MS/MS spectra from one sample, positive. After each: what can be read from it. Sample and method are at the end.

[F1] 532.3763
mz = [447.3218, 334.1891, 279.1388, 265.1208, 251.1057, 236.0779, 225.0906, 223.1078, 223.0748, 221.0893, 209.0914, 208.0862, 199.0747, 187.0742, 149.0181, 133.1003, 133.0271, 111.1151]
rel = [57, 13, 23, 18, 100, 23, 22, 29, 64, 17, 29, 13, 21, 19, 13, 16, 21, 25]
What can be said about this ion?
Low-mass fragments fit 133.1003 C10H13+, 111.1151 C8H15+. Elutes at 25.0 min.

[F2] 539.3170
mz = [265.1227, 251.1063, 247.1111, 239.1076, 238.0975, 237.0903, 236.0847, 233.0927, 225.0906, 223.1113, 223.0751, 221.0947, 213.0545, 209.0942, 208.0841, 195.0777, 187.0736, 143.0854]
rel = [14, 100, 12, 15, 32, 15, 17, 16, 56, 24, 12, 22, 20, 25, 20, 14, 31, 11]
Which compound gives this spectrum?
Low-mass fragments fit 143.0854 C11H11+. Elutes at 25.0 min.

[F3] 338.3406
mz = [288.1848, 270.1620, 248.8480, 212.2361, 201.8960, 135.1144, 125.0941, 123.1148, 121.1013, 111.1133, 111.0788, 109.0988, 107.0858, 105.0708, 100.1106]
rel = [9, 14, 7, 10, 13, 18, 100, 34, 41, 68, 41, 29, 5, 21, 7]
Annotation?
Ion formula C22H44NO+; adduct and structure open. This scan alone may not settle the call. Much of the strong signal is not assigned to this ion. Elutes at 24.9 min.

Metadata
Species named by the depositors: Environmental
MS platform: Agilent 6545 LC/Q-TOF
Study design: Ex vivo communities derived from human microbiome samples were incubated with a range of drugs to study microbial drug metabolism. Runs cover drug incubations in several donor communities and in GAM medium with each drug.
Medium: GAM medium
Treatment: CortisoneAcetate
Project: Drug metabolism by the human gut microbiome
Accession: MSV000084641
